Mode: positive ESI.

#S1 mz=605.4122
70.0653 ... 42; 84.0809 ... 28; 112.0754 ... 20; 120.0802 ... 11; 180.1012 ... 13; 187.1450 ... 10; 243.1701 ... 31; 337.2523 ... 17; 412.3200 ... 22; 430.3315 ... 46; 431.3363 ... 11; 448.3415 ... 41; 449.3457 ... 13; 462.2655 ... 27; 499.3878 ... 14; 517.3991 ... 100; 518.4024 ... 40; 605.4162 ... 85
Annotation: Fragments with one fitting formula: 120.0802 C8H10N+, 84.0809 C5H10N+, 70.0653 C4H8N+. Commonly read as 84.0809 (lysine or pipecolate immonium), 70.0653 (proline immonium), though other structures fit. Tentative formulas, best first: C34H57N2O7+ 0.30. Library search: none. Observed at 214 s.

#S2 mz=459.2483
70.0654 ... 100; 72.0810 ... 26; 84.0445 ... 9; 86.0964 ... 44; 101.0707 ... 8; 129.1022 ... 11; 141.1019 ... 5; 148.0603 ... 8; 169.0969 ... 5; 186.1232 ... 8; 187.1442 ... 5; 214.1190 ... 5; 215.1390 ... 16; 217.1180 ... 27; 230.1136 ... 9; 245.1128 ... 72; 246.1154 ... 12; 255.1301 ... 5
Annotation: Fragments with one fitting formula: 101.0707 C4H9N2O+, 86.0964 C5H12N+, 84.0445 C4H6NO+, 72.0810 C4H10N+, 70.0654 C4H8N+. Commonly read as 86.0964 (leucine or isoleucine immonium), 70.0654 (proline immonium), though other structures fit. Tentative formulas, best first: C25H35N2O6+ 0.37. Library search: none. Observed at 40 s.

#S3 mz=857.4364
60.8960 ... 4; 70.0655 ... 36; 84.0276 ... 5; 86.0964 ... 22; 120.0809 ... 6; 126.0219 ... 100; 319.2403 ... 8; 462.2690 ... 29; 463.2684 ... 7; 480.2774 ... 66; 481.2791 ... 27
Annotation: Fragments with one fitting formula: 120.0809 C8H10N+, 86.0964 C5H12N+, 70.0655 C4H8N+. Commonly read as 86.0964 (leucine or isoleucine immonium), 70.0655 (proline immonium), though other structures fit. No formula scored well. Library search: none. Observed at 176 s.

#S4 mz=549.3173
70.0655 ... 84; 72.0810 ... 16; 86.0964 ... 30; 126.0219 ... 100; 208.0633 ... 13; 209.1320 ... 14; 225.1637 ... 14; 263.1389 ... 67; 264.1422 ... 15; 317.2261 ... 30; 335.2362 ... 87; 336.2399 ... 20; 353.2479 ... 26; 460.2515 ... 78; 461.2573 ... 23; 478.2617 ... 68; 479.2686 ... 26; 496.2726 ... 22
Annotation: Fragments with one fitting formula: 86.0964 C5H12N+, 72.0810 C4H10N+, 70.0655 C4H8N+. Commonly read as 86.0964 (leucine or isoleucine immonium), 70.0655 (proline immonium), though other structures fit. No formula scored well. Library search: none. Observed at 184 s.

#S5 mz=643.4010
70.0654 ... 86 [C4H8N+]; 72.0810 ... 42 [C4H10N+]; 86.0964 ... 100 [C5H12N+]; 87.0554 ... 16 [C3H7N2O+]; 120.0807 ... 14 [C8H10N+]; 136.0754 ... 21 [C8H10NO+]; 171.1125 ... 12 [C8H15N2O2+]; 173.1279 ... 25 [C8H17N2O2+]; 187.1439 ... 63 [C9H19N2O2+]; 200.1395 ... 11 [C9H18N3O2+]; 201.1233 ... 22 [C9H17N2O3+]; 215.1388 ... 54 [C10H19N2O3+]; 228.1342 ... 24 [C10H18N3O3+]; 229.1545 ... 96 [C11H21N2O3+]; 230.1575 ... 12; 285.1550 ... 15; 330.2019 ... 20 [C15H28N3O5+]; 415.2545 ... 12 [C19H35N4O6+]
Annotation: Ion C30H55N6O9+, likely [M+H]+ of C30H54N6O9; structure open. Confidence 0.79. Observed at 158 s.

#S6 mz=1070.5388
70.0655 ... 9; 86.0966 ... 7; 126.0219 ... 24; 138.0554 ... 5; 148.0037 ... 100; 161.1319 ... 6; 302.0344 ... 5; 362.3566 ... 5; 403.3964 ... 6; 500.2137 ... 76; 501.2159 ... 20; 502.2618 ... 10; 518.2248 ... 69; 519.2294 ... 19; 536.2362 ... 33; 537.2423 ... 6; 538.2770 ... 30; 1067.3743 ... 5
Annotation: Fragments with one fitting formula: 161.1319 C12H17+, 138.0554 C7H8NO2+, 86.0966 C5H12N+, 70.0655 C4H8N+. No formula scored well. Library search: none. Observed at 190 s.

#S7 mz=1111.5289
72.0810 ... 5; 95.0852 ... 4 [C7H11+]; 123.9778 ... 5; 126.0220 ... 33; 208.0640 ... 7; 209.1324 ... 18; 213.1636 ... 6 [C16H21+]; 227.1431 ... 19; 262.0413 ... 5; 319.2416 ... 23; 337.2513 ... 51; 338.2537 ... 6; 462.2658 ... 100; 463.2717 ... 33; 480.2763 ... 33; 481.2815 ... 6; 498.2850 ... 9; 551.5844 ... 5
Annotation: Best ion formula, uncertain: C54H88NaO18S2+. Another ion of the same compound would help confirm this. Confidence 0.70. Observed at 220 s.

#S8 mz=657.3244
70.0655 ... 54 [C4H8N+]; 86.0965 ... 100 [C5H12N+]; 120.0807 ... 78 [C8H10N+]; 136.0756 ... 13 [C8H10NO+]; 166.0866 ... 14 [C9H12NO2+]; 169.0963 ... 12 [C8H13N2O2+]; 187.1438 ... 28 [C9H19N2O2+]; 207.1129 ... 52 [C11H15N2O2+]; 215.1395 ... 17 [C10H19N2O3+]; 235.1078 ... 20 [C12H15N2O3+]; 249.1227 ... 26 [C13H17N2O3+]; 277.1177 ... 25; 292.1287 ... 12 [C14H18N3O4+]; 360.1568 ... 16; 361.1519 ... 18; 378.1669 ... 16 [C18H24N3O6+]; 379.1583 ... 11; 397.2429 ... 36
Annotation: Best ion formula, uncertain: C32H45N6O9+. Confidence 0.59. Observed at 181 s.
Chance of each structure for C32H44N6O9 [M+H]+: 44% CC(C)CC(NC(=O)C(Cc1ccccc1)NC(=O)CNC(=O)C(C)NC(=O)C(N)Cc1ccc(O)cc1)C(=O)NC(CO)C(=O)O; 56% none of these

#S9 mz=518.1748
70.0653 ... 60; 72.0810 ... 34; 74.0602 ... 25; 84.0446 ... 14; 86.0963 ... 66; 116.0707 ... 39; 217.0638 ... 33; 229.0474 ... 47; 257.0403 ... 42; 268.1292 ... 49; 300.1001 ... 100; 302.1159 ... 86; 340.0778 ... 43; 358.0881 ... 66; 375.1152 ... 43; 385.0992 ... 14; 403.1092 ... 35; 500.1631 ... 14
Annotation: Neutral losses: H2O to 500.1631. Fragments with one fitting formula: 116.0707 C5H10NO2+, 86.0963 C5H12N+, 84.0446 C4H6NO+, 74.0602 C3H8NO+, 72.0810 C4H10N+, 70.0653 C4H8N+. Commonly read as 86.0963 (leucine or isoleucine immonium), 70.0653 (proline immonium), though other structures fit. No formula scored well. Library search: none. Observed at 77 s.

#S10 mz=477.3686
70.0654 ... 10 [C4H8N+]; 72.0811 ... 32 [C4H10N+]; 81.0699 ... 13 [C6H9+]; 86.0964 ... 14 [C5H12N+]; 93.0697 ... 10 [C7H9+]; 95.0855 ... 13 [C7H11+]; 107.0855 ... 10 [C8H11+]; 126.0219 ... 58; 133.1010 ... 11 [C10H13+]; 159.1171 ... 12 [C12H15+]; 197.1324 ... 9 [C15H17+]; 208.0632 ... 24; 317.2251 ... 18; 335.2360 ... 46; 353.2476 ... 14; 459.3580 ... 16 [C28H47N2O3+ (H2O lost)]; 460.2537 ... 18; 477.3685 ... 100 [C28H49N2O4+ (precursor)]
Annotation: Best ion formula, uncertain: C28H49N2O4+. This scan alone may not settle the call. Confidence 0.80. Observed at 203 s.

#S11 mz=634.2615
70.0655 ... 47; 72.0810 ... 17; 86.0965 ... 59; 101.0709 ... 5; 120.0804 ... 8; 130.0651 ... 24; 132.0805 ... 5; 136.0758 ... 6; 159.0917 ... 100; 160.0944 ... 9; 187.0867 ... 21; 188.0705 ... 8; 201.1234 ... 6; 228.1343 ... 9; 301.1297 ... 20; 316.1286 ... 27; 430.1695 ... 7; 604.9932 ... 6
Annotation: Fragments with one fitting formula: 159.0917 C10H11N2+, 136.0758 C8H10NO+, 132.0805 C9H10N+, 130.0651 C9H8N+, 120.0804 C8H10N+, 101.0709 C4H9N2O+, 86.0965 C5H12N+, 72.0810 C4H10N+, 70.0655 C4H8N+. Commonly read as 159.0917 (tryptophan immonium), 130.0651 (indole methylene), 86.0965 (leucine or isoleucine immonium), though other structures fit. No formula scored well. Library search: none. Observed at 176 s.

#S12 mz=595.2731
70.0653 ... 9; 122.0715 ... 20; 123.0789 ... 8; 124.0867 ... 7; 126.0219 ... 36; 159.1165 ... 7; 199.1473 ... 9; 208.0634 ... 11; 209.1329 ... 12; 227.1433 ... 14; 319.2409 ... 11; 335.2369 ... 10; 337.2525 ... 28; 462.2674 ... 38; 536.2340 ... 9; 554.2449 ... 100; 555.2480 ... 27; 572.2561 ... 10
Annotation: Fragments with one fitting formula: 159.1165 C12H15+, 70.0653 C4H8N+. No formula scored well. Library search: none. Observed at 204 s.

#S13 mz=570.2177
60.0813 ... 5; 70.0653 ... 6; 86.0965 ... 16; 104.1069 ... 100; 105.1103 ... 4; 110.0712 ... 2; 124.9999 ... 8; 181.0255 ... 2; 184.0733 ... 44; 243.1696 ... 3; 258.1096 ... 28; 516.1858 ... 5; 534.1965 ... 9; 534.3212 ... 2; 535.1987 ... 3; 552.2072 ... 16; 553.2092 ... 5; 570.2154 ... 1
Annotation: Neutral losses: H2O to 552.2072. Fragments with one fitting formula: 104.1069 C5H14NO+, 86.0965 C5H12N+, 70.0653 C4H8N+. Commonly read as 104.1069 (choline), though other structures fit. Tentative formulas, best first: C25H37N3O10P+ 0.12. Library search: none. Observed at 192 s.

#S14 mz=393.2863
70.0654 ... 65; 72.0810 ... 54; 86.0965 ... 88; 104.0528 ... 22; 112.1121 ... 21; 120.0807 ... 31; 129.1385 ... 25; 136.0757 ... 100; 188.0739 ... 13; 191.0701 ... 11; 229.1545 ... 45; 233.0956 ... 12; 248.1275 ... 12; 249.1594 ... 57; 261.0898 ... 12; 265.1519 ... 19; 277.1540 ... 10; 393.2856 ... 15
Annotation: Fragments with one fitting formula: 129.1385 C7H17N2+, 120.0807 C8H10N+, 112.1121 C7H14N+, 86.0965 C5H12N+, 72.0810 C4H10N+, 70.0654 C4H8N+. Commonly read as 120.0807 (phenylalanine immonium), 86.0965 (leucine or isoleucine immonium), 70.0654 (proline immonium), though other structures fit. Tentative formulas, best first: C21H37N4O3+ 0.14. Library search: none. Observed at 130 s.

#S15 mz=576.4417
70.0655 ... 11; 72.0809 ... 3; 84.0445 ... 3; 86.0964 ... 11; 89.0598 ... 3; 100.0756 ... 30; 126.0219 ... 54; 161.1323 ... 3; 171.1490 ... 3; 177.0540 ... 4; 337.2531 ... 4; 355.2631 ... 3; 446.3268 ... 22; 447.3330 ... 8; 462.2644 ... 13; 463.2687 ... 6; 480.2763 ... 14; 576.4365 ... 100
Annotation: Fragments with one fitting formula: 89.0598 C4H9O2+, 86.0964 C5H12N+, 84.0445 C4H6NO+, 72.0809 C4H10N+, 70.0655 C4H8N+. Commonly read as 86.0964 (leucine or isoleucine immonium), 70.0655 (proline immonium), though other structures fit. No formula scored well. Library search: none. Observed at 195 s.

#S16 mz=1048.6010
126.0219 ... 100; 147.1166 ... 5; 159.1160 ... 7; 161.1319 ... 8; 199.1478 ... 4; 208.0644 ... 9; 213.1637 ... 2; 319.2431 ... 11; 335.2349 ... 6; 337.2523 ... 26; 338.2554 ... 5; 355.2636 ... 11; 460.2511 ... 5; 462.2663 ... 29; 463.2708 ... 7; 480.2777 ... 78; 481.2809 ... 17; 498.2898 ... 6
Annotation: Fragments with one fitting formula: 161.1319 C12H17+, 159.1160 C12H15+. No formula scored well. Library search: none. Observed at 190 s.

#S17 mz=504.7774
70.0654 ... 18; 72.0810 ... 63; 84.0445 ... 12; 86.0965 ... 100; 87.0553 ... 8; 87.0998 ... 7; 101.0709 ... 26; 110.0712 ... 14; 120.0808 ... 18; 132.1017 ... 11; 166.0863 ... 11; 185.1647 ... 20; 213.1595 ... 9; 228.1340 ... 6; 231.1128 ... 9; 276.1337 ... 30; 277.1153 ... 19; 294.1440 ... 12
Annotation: Fragments with one fitting formula: 120.0808 C8H10N+, 101.0709 C4H9N2O+, 87.0553 C3H7N2O+, 86.0965 C5H12N+, 84.0445 C4H6NO+, 72.0810 C4H10N+, 70.0654 C4H8N+. Commonly read as 120.0808 (phenylalanine immonium), 86.0965 (leucine or isoleucine immonium), 70.0654 (proline immonium), though other structures fit. No formula scored well. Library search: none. Observed at 146 s.

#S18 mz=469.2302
60.0449 ... 8 [C2H6NO+]; 70.0655 ... 28 [C4H8N+]; 72.0810 ... 100 [C4H10N+]; 73.0843 ... 6; 84.0443 ... 10 [C4H6NO+]; 84.0808 ... 8 [C5H10N+]; 86.0964 ... 16 [C5H12N+]; 99.0804 ... 25 [C6H11O+]; 102.0549 ... 9 [C4H8NO2+]; 110.0711 ... 16 [C5H8N3+]; 120.0805 ... 9 [C8H10N+]; 136.0755 ... 16 [C8H10NO+]; 159.1015 ... 18 [C8H15O3+]; 171.0762 ... 10 [C7H11N2O3+]; 189.0872 ... 10 [C7H13N2O4+]; 270.1436 ... 24 [C12H20N3O4+]; 277.1178 ... 7 [C14H17N2O4+]; 281.1493 ... 9 [C14H21N2O4+]
Annotation: Best ion formula, uncertain: C21H33N4O8+. Another ion of the same compound would help confirm this. Confidence 0.56. Observed at 88 s.

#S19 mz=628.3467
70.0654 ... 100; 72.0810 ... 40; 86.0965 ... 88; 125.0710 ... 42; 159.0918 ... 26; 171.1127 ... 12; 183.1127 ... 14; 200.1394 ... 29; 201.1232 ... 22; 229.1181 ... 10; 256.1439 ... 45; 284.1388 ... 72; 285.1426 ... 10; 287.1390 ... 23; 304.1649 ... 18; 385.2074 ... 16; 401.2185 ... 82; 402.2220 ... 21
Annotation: Fragments with one fitting formula: 159.0918 C10H11N2+, 125.0710 C6H9N2O+, 86.0965 C5H12N+, 72.0810 C4H10N+, 70.0654 C4H8N+. Commonly read as 159.0918 (tryptophan immonium), 86.0965 (leucine or isoleucine immonium), 70.0654 (proline immonium), though other structures fit. No formula scored well. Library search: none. Observed at 180 s.

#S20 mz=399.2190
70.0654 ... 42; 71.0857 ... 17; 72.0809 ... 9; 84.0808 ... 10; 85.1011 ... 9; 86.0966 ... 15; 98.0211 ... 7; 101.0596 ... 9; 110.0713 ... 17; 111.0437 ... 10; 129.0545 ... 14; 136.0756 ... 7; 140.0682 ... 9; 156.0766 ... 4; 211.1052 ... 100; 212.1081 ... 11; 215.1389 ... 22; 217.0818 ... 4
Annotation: Fragments with one fitting formula: 86.0966 C5H12N+, 85.1011 C6H13+, 84.0808 C5H10N+, 72.0809 C4H10N+, 71.0857 C5H11+, 70.0654 C4H8N+. Commonly read as 70.0654 (proline immonium), though other structures fit. No formula scored well. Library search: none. Observed at 40 s.

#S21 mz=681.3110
60.0448 ... 11 [C2H6NO+]; 70.0654 ... 85 [C4H8N+]; 71.0687 ... 4; 72.0810 ... 24 [C4H10N+]; 84.0443 ... 3; 102.0549 ... 5 [C4H8NO2+]; 141.1023 ... 6 [C7H13N2O+]; 181.0607 ... 16 [C8H9N2O3+]; 199.0712 ... 5 [C8H11N2O4+]; 250.0822 ... 14 [C11H12N3O4+]; 268.0919 ... 8 [C11H14N3O5+]; 279.1333 ... 100 [C14H19N2O4+]; 280.1368 ... 17; 286.1022 ... 15 [C11H16N3O6+]; 304.1138 ... 4; 339.1662 ... 4; 357.1778 ... 4; 385.1738 ... 8
Annotation: Ion C30H45N6O12+, likely [M+H]+ of C30H44N6O12; structure open. This scan alone may not settle the call. Confidence 0.75. Observed at 117 s.
Chance of each structure for C30H44N6O12 [M+H]+: 14% CC(C)C(NC(=O)C(CO)NC(=O)C(CO)NC(=O)C(N)CCC(=O)O)C(=O)N1CCCC1C(=O)NC(Cc1ccc(O)cc1)C(=O)O (in silico); 86% none of these

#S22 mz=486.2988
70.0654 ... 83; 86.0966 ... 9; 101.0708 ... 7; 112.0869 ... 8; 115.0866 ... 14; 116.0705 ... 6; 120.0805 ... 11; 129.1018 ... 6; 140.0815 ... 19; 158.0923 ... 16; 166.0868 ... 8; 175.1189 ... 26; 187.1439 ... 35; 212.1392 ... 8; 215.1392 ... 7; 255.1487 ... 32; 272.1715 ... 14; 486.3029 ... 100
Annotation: Fragments with one fitting formula: 140.0815 C6H10N3O+, 120.0805 C8H10N+, 116.0705 C5H10NO2+, 115.0866 C5H11N2O+, 101.0708 C4H9N2O+, 86.0966 C5H12N+, 70.0654 C4H8N+. Commonly read as 70.0654 (proline immonium), though other structures fit. Tentative formulas, best first: C24H44N3O5S+ 0.17. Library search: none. Observed at 34 s.

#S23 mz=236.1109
57.0340 ... 15 [C3H5O+]; 57.0703 ... 16 [C4H9+]; 69.0702 ... 8 [C5H9+]; 79.0546 ... 7 [C6H7+]; 81.0700 ... 18 [C6H9+]; 93.0698 ... 16 [C7H9+]; 95.0854 ... 26 [C7H11+]; 107.0855 ... 22 [C8H11+]; 119.0853 ... 9; 145.1010 ... 15; 147.0443 ... 9 [C9H7O2+ (H11NO4 lost)]; 149.0601 ... 18; 159.0652 ... 100 [C7H11O4+ (C2H7NO2 lost)]; 160.0693 ... 8; 177.0547 ... 34; 179.1062 ... 23; 213.9232 ... 17; 219.1378 ... 22
Annotation: Best ion formula, uncertain: C9H18NO6+. This spectrum alone may not be enough to confirm it. Confidence 0.54. Observed at 156 s.
Chance of each structure for C9H14O6 [M+NH4]+: 33% triacetin, CC(=O)OCC(COC(C)=O)OC(C)=O; 4% 1,1-diacetyloxypropan-2-yl acetate, CC(=O)OC(C)C(OC(C)=O)OC(C)=O; 63% none of these

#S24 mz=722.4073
70.0654 ... 26 [C4H8N+]; 72.0811 ... 28 [C4H10N+]; 84.0445 ... 33 [C4H6NO+]; 86.0965 ... 28 [C5H12N+]; 101.0709 ... 100 [C4H9N2O+]; 130.0649 ... 15 [C9H8N+]; 136.0756 ... 29 [C8H10NO+]; 159.0917 ... 86 [C10H11N2+]; 160.0952 ... 10; 183.1127 ... 9 [C9H15N2O2+]; 187.0866 ... 19 [C11H11N2O+]; 200.1394 ... 14 [C9H18N3O2+]; 228.1350 ... 19; 237.1229 ... 52 [C12H17N2O3+]; 265.1178 ... 15; 292.1289 ... 11; 301.1244 ... 11; 393.1751 ... 26
Annotation: Ion C32H57N7NaO10+, likely [M+Na]+ of C32H57N7O10; structure open. Another ion of the same compound would help confirm this. Confidence 0.88. Observed at 160 s.

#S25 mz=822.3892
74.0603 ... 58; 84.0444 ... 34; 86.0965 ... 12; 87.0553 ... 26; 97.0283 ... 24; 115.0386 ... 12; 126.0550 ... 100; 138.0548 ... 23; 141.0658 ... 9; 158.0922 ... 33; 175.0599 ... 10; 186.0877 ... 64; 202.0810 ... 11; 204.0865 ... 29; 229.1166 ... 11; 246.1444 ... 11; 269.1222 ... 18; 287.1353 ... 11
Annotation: Fragments with one fitting formula: 141.0658 C6H9N2O2+, 115.0386 C5H7O3+, 87.0553 C3H7N2O+, 86.0965 C5H12N+, 84.0444 C4H6NO+, 74.0603 C3H8NO+. Commonly read as 84.0444 (glutamate or glutamine fragment), though other structures fit. No formula scored well. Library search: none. Observed at 87 s.

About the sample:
Source: Mus musculus
Mass spectrometer: Q Exactive
This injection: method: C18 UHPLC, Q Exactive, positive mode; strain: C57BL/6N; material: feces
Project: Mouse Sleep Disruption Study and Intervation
Tags: Sleep Disruption
Accession: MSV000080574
